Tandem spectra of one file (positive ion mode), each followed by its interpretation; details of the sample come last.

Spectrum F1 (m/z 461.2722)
81.0705 2
95.0497 2
95.0861 3
107.0496 3
121.0288 29 C7H5O2+
123.0444 4 C7H7O2+
139.0214 18 C7H7OS+
165.0912 2
167.0163 100 C8H7O2S+
307.2091 3
427.2846 8 C27H39O4+ loss of H2S
429.2464 3
-> Ion formula probably C27H41O4S+. This ion alone may not settle the call. Eluted at 10.3 min.

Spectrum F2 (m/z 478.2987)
107.0496 3
121.0288 21 C7H5O2+
123.0444 11 C7H7O2+
137.0599 5 C8H9O2+
139.0214 17 C7H7OS+
167.0163 100 C8H7O2S+
305.2477 3
307.2091 8 C19H31OS+
339.2355 7 C20H35O2S+
361.3104 3
427.2847 8 C27H39O4+ loss of H5NS
429.2464 4
443.2617 6 C27H39O3S+ loss of H2O + NH3
461.2722 3
-> Ion formula probably C27H44NO4S+. Eluted at 10.3 min.

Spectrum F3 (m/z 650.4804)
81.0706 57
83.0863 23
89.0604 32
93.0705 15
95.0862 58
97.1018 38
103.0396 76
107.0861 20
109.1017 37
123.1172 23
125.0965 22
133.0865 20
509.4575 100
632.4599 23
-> Small ions: 133.0865 C6H13O3+, 125.0965 C8H13O+, 123.1172 C9H15+, 109.1017 C8H13+, 107.0861 C8H11+, 103.0396 C4H7O3+, 97.1018 C7H13+, 95.0862 C7H11+, 93.0705 C7H9+, 89.0604 C4H9O2+, 83.0863 C6H11+, 81.0706 C6H9+. Commonly read as 133.0865 (polyethylene glycol unit), 89.0604 (polyethylene glycol unit), though other structures fit. Formula: undetermined. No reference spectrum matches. Eluted at 10.4 min.

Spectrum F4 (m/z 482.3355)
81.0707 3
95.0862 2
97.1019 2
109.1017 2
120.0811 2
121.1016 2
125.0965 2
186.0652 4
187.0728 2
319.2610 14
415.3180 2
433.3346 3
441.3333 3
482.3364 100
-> Small ions: 125.0965 C8H13O+, 121.1016 C9H13+, 120.0811 C8H10N+, 109.1017 C8H13+, 97.1019 C7H13+, 95.0862 C7H11+, 81.0707 C6H9+. Formula: undetermined. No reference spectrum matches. Eluted at 10.6 min.

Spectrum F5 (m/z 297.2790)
81.0706 69 C6H9+
83.0862 63 C6H11+
93.0705 37 C7H9+
95.0861 86 C7H11+
97.1017 68 C7H13+
107.0860 44 C8H11+
109.1017 47 C8H13+
111.1173 33 C8H15+
121.1016 73 C9H13+
135.1171 81 C10H15+
149.1327 52 C11H17+
163.1484 34 C12H19+
247.2424 100 C18H31+ loss of CH6O2
265.2530 52 C18H33O+ loss of CH4O
-> C19H37O2+; most likely C19H36O2 as [M+H]+. No structure assigned. Class: Fatty Acyls. Eluted at 15.0 min.

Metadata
Organism or sample type: Mus musculus
Mass spectrometer: Q Exactive
Preparation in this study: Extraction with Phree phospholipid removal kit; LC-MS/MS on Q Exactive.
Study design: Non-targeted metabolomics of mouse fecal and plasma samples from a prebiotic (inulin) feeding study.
Extract: Phree phospholipid removal kit
Treatment: inulin prebiotic
Material: feces
Dataset: Plasma and Fecal Samples
